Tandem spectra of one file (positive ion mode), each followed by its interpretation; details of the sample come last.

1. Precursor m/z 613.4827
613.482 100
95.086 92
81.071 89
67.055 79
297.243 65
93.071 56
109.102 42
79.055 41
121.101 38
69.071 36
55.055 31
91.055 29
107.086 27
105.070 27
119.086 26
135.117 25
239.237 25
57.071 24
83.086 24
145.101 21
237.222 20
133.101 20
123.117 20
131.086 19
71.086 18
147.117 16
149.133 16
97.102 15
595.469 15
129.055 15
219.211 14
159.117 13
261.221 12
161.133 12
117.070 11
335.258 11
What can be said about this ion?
C39H65O5+; most likely C39H64O5 as [M+H]+. No structure assigned. Confidence 0.87. CE 27.5.
Peak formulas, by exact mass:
613.482 C39H65O5+ precursor
335.258 C21H35O3+
297.243 C18H33O3+
261.221 C18H29O+
239.237 C16H31O+
237.222 C16H29O+
219.211 C16H27+
161.133 C12H17+
159.117 C12H15+
149.133 C11H17+
147.117 C11H15+
145.101 C11H13+
135.117 C10H15+
133.101 C10H13+
131.086 C10H11+
129.055 C6H9O3+
123.117 C9H15+
121.101 C9H13+
119.086 C9H11+
117.070 C9H9+
109.102 C8H13+
107.086 C8H11+
105.070 C8H9+
97.102 C7H13+
95.086 C7H11+
93.071 C7H9+
91.055 C7H7+
83.086 C6H11+
81.071 C6H9+
79.055 C6H7+
71.086 C5H11+
69.071 C5H9+
67.055 C5H7+
57.071 C4H9+
55.055 C4H7+

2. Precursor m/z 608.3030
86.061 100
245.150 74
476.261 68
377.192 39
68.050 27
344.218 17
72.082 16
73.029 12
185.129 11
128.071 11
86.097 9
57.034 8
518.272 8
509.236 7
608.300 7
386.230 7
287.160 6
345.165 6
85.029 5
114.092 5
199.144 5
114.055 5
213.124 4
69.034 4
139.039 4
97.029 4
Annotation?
Mass differences fit C5H8O4 to 476.261. Low-mass fragments fit 128.071 C6H10NO2+, 86.097 C5H12N+. CE 27.5.

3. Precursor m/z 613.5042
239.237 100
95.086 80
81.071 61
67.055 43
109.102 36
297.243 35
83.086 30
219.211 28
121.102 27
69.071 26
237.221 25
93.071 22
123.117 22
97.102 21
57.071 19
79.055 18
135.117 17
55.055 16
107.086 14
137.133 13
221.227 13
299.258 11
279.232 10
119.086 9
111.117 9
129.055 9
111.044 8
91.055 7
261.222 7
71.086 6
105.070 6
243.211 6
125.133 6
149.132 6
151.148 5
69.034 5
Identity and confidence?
Ion formula probably C36H69O7+. Confidence 0.69. CE 27.5.
Peak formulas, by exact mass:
299.258 C18H35O3+
297.243 C18H33O3+
279.232 C18H31O2+
261.222 C18H29O+
243.211 C18H27+
239.237 C16H31O+
237.221 C16H29O+
221.227 C16H29+
219.211 C16H27+
151.148 C11H19+
149.132 C11H17+
137.133 C10H17+
135.117 C10H15+
129.055 C6H9O3+
125.133 C9H17+
123.117 C9H15+
121.102 C9H13+
119.086 C9H11+
111.117 C8H15+
111.044 C6H7O2+
109.102 C8H13+
107.086 C8H11+
105.070 C8H9+
97.102 C7H13+
95.086 C7H11+
93.071 C7H9+
91.055 C7H7+
83.086 C6H11+
81.071 C6H9+
79.055 C6H7+
71.086 C5H11+
69.071 C5H9+
69.034 C4H5O+
67.055 C5H7+
57.071 C4H9+
55.055 C4H7+

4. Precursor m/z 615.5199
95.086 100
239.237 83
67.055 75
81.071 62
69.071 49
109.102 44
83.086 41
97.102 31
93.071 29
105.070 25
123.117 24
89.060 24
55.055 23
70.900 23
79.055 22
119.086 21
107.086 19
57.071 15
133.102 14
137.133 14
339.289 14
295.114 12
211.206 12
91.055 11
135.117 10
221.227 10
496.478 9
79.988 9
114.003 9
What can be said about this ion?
Low-mass fragments fit 137.133 C10H17+, 135.117 C10H15+, 133.102 C10H13+, 123.117 C9H15+, 119.086 C9H11+, 109.102 C8H13+, 105.070 C8H9+, 97.102 C7H13+, 95.086 C7H11+. CE 27.5.

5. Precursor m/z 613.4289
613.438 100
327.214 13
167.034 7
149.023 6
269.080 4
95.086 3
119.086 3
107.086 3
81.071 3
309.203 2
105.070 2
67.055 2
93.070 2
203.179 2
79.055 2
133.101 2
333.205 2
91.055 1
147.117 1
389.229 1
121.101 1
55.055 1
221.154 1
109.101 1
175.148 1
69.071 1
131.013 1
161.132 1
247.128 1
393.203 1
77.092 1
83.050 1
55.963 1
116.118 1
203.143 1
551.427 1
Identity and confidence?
Low-mass fragments fit 161.132 C12H17+, 147.117 C11H15+, 133.101 C10H13+, 121.101 C9H13+, 119.086 C9H11+, 109.101 C8H13+, 107.086 C8H11+, 105.070 C8H9+, 95.086 C7H11+, 93.070 C7H9+, 91.055 C7H7+, 83.050 C5H7O+. CE 27.5.

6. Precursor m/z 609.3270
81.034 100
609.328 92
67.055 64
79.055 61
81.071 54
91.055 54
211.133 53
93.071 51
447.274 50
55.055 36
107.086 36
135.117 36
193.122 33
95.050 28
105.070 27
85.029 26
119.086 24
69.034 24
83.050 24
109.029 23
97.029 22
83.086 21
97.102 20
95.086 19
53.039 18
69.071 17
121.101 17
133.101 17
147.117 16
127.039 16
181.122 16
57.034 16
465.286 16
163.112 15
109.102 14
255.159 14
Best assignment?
Ion formula probably C32H49O11+. Confidence 0.81. CE 27.5.
Peak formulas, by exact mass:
609.328 C32H49O11+ precursor
465.286 C26H41O7+
447.274 C26H39O6+
255.159 C14H23O4+
211.133 C12H19O3+
193.122 C12H17O2+
181.122 C11H17O2+
163.112 C11H15O+
147.117 C11H15+
135.117 C10H15+
133.101 C10H13+
127.039 C6H7O3+
121.101 C9H13+
119.086 C9H11+
109.102 C8H13+
109.029 C6H5O2+
107.086 C8H11+
105.070 C8H9+
97.102 C7H13+
97.029 C5H5O2+
95.086 C7H11+
95.050 C6H7O+
93.071 C7H9+
91.055 C7H7+
85.029 C4H5O2+
83.086 C6H11+
83.050 C5H7O+
81.071 C6H9+
81.034 C5H5O+
79.055 C6H7+
69.071 C5H9+
69.034 C4H5O+
67.055 C5H7+
57.034 C3H5O+
55.055 C4H7+
53.039 C4H5+

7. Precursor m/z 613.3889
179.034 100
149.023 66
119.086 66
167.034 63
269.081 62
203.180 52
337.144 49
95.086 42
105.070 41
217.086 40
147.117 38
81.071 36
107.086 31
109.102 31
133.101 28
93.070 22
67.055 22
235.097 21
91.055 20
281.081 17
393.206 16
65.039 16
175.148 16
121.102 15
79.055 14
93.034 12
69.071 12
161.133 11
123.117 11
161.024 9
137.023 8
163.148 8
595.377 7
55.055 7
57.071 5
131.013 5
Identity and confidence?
Ion formula probably C40H53O5+. Confidence 0.63. CE 27.5.
Peak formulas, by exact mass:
393.206 C25H29O4+
337.144 C21H21O4+
281.081 C17H13O4+
269.081 C16H13O4+
235.097 C13H15O4+
217.086 C13H13O3+
203.180 C15H23+
179.034 C9H7O4+
175.148 C13H19+
167.034 C8H7O4+
163.148 C12H19+
161.133 C12H17+
161.024 C9H5O3+
149.023 C8H5O3+
147.117 C11H15+
137.023 C7H5O3+
133.101 C10H13+
123.117 C9H15+
121.102 C9H13+
119.086 C9H11+
109.102 C8H13+
107.086 C8H11+
105.070 C8H9+
95.086 C7H11+
93.070 C7H9+
93.034 C6H5O+
91.055 C7H7+
81.071 C6H9+
79.055 C6H7+
69.071 C5H9+
67.055 C5H7+
65.039 C5H5+
57.071 C4H9+
55.055 C4H7+

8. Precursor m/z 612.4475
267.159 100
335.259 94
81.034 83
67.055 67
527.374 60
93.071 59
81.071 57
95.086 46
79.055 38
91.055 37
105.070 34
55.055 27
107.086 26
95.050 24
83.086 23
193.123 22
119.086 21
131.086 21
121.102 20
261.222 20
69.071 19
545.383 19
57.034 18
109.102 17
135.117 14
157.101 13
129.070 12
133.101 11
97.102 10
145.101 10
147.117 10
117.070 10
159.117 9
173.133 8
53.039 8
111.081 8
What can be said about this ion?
C34H62NO8+; most likely C34H58O8 as [M+NH4]+. No structure assigned. Confidence 0.81. CE 27.5.
Peak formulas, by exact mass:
545.383 C33H53O6+
527.374 C33H51O5+
335.259 C21H35O3+
267.159 C15H23O4+
261.222 C18H29O+
193.123 C12H17O2+
173.133 C13H17+
159.117 C12H15+
157.101 C12H13+
147.117 C11H15+
145.101 C11H13+
135.117 C10H15+
133.101 C10H13+
131.086 C10H11+
129.070 C10H9+
121.102 C9H13+
119.086 C9H11+
117.070 C9H9+
111.081 C7H11O+
109.102 C8H13+
107.086 C8H11+
105.070 C8H9+
97.102 C7H13+
95.086 C7H11+
95.050 C6H7O+
93.071 C7H9+
91.055 C7H7+
83.086 C6H11+
81.071 C6H9+
81.034 C5H5O+
79.055 C6H7+
69.071 C5H9+
67.055 C5H7+
57.034 C3H5O+
55.055 C4H7+
53.039 C4H5+

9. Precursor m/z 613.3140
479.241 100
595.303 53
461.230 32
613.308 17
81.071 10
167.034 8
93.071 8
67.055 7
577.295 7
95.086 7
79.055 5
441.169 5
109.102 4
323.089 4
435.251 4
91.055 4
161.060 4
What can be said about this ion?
Tentative formulas, best first: C36H46NaO7+ (score 0.43, explains 70%). Mass differences fit H2O to 595.303. Low-mass fragments fit 93.071 C7H9+. CE 27.5.

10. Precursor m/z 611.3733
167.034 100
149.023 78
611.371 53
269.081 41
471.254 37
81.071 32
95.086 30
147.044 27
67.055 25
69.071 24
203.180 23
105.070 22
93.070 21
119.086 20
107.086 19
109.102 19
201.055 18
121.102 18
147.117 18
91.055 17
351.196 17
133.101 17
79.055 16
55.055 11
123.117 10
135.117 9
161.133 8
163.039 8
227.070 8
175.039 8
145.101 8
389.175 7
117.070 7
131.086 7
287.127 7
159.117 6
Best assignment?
Tentative formulas, best first: C40H51O5+ (score 0.52, explains 85%). Top candidate: [M+H]+ of C40H50O5. Under C40H51O5+: assigned ions: 471.254 C31H35O4+, 389.175 C25H25O4+, 351.196 C23H27O3+, 269.081 C16H13O4+, 227.070 C14H11O3+, 203.180 C15H23+, 201.055 C12H9O3+, 175.039 C10H7O3+, 167.034 C8H7O4+, 163.039 C9H7O3+, 161.133 C12H17+, 159.117 C12H15+, 149.023 C8H5O3+, 147.117 C11H15+, 147.044 C9H7O2+, 145.101 C11H13+, 135.117 C10H15+, 133.101 C10H13+, 131.086 C10H11+, 123.117 C9H15+, 121.102 C9H13+, 119.086 C9H11+, 117.070 C9H9+, 109.102 C8H13+, 107.086 C8H11+, 105.070 C8H9+, 95.086 C7H11+, 93.070 C7H9+, 91.055 C7H7+, 81.071 C6H9+, 79.055 C6H7+, 69.071 C5H9+, 67.055 C5H7+, 55.055 C4H7+. CE 27.5.

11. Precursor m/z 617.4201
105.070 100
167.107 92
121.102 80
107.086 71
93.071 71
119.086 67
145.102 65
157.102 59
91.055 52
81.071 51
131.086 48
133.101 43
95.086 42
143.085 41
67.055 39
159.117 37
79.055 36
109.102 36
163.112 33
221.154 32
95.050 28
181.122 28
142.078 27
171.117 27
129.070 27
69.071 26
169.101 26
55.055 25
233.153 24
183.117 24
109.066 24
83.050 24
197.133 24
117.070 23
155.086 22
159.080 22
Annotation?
Ion formula probably C40H57O5+. Confidence 0.87. CE 27.5.
Peak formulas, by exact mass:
233.153 C15H21O2+
221.154 C14H21O2+
197.133 C15H17+
183.117 C14H15+
181.122 C11H17O2+
171.117 C13H15+
169.101 C13H13+
167.107 C10H15O2+
163.112 C11H15O+
159.117 C12H15+
159.080 C11H11O+
157.102 C12H13+
155.086 C12H11+
145.102 C11H13+
143.085 C11H11+
142.078 C11H10+•
133.101 C10H13+
131.086 C10H11+
129.070 C10H9+
121.102 C9H13+
119.086 C9H11+
117.070 C9H9+
109.102 C8H13+
109.066 C7H9O+
107.086 C8H11+
105.070 C8H9+
95.086 C7H11+
95.050 C6H7O+
93.071 C7H9+
91.055 C7H7+
83.050 C5H7O+
81.071 C6H9+
79.055 C6H7+
69.071 C5H9+
67.055 C5H7+
55.055 C4H7+

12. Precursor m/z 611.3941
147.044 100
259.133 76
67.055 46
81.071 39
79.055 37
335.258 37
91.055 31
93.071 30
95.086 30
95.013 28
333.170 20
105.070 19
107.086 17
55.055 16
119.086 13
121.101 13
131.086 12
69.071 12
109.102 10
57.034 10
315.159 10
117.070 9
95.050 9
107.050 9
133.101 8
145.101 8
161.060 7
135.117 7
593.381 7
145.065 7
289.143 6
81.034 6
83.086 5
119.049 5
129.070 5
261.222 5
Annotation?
Low-mass fragments fit 145.101 C11H13+, 145.065 C10H9O+, 135.117 C10H15+, 133.101 C10H13+, 131.086 C10H11+, 129.070 C10H9+, 121.101 C9H13+, 119.086 C9H11+, 117.070 C9H9+, 109.102 C8H13+, 107.086 C8H11+, 107.050 C7H7O+, 105.070 C8H9+, 95.086 C7H11+, 95.050 C6H7O+, 95.013 C5H3O2+, 93.071 C7H9+. CE 27.5.

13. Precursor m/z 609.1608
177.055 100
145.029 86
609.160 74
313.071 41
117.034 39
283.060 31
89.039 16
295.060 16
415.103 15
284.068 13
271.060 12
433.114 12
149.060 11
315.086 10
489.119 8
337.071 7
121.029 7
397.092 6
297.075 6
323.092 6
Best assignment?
Tentatively COc1cc(C=CC(=O)OC2C(c3c(O)cc(O)c4c(=O)cc(-c5ccc(O)cc5)oc34)OC(CO)C(O)C2O)ccc1O or a related isomer (C31H28O13, [M+H]+). Likely class: Flavonoids. Confidence 0.52. CE 27.5.
Peak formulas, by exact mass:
609.160 C31H29O13+ precursor
489.119 C27H21O9+
433.114 C21H21O10+
415.103 C21H19O9+
397.092 C21H17O8+
337.071 C19H13O6+
323.092 C19H15O5+
315.086 C17H15O6+
313.071 C17H13O6+
297.075 C17H13O5+
295.060 C17H11O5+
284.068 C16H12O5+•
283.060 C16H11O5+
271.060 C15H11O5+
177.055 C10H9O3+
149.060 C9H9O2+
145.029 C9H5O2+
121.029 C7H5O2+
117.034 C8H5O+
89.039 C7H5+

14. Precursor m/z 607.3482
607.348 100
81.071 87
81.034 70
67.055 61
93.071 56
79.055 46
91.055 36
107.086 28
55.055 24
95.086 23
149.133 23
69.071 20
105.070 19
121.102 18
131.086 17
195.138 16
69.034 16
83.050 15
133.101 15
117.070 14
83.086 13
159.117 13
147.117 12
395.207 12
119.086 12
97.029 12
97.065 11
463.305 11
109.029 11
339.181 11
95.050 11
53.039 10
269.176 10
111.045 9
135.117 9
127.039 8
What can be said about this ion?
Ion formula probably C33H51O10+. Confidence 0.78. CE 27.5.
Peak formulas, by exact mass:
607.348 C33H51O10+ precursor
395.207 C21H31O7+
339.181 C18H27O6+
269.176 C15H25O4+
195.138 C12H19O2+
159.117 C12H15+
149.133 C11H17+
147.117 C11H15+
135.117 C10H15+
133.101 C10H13+
131.086 C10H11+
127.039 C6H7O3+
121.102 C9H13+
119.086 C9H11+
117.070 C9H9+
111.045 C6H7O2+
109.029 C6H5O2+
107.086 C8H11+
105.070 C8H9+
97.065 C6H9O+
97.029 C5H5O2+
95.086 C7H11+
95.050 C6H7O+
93.071 C7H9+
91.055 C7H7+
83.086 C6H11+
83.050 C5H7O+
81.071 C6H9+
81.034 C5H5O+
79.055 C6H7+
69.071 C5H9+
69.034 C4H5O+
67.055 C5H7+
55.055 C4H7+
53.039 C4H5+

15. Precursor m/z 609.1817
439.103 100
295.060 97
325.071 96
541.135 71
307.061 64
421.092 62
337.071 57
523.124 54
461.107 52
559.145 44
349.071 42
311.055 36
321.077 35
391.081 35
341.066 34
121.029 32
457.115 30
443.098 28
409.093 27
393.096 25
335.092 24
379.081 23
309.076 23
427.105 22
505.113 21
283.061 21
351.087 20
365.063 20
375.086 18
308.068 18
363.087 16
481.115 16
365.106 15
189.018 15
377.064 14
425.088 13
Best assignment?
The ion is C28H33O15+. Likely class: Flavonoids. Confidence 1.00. CE 27.5.
Peak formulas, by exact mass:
559.145 C27H27O13+
541.135 C27H25O12+
523.124 C27H23O11+
505.113 C27H21O10+
481.115 C25H21O10+
461.107 C22H21O11+
457.115 C23H21O10+
443.098 C22H19O10+
351.087 C20H15O6+
341.066 C18H13O7+
337.071 C19H13O6+
335.092 C20H15O5+
325.071 C18H13O6+
321.077 C19H13O5+
311.055 C17H11O6+
309.076 C18H13O5+
308.068 C18H12O5+•
307.061 C18H11O5+
295.060 C17H11O5+
283.061 C16H11O5+
121.029 C7H5O2+

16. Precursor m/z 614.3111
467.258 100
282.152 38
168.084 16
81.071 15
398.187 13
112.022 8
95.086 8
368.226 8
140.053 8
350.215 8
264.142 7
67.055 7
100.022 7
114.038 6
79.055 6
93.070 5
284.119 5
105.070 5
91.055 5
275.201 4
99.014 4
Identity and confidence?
Low-mass fragments fit 95.086 C7H11+, 93.070 C7H9+. CE 27.5.

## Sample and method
Species named by the depositors: Rhynchosia volubilis
Mass spectrometer: Q Exactive
Dataset: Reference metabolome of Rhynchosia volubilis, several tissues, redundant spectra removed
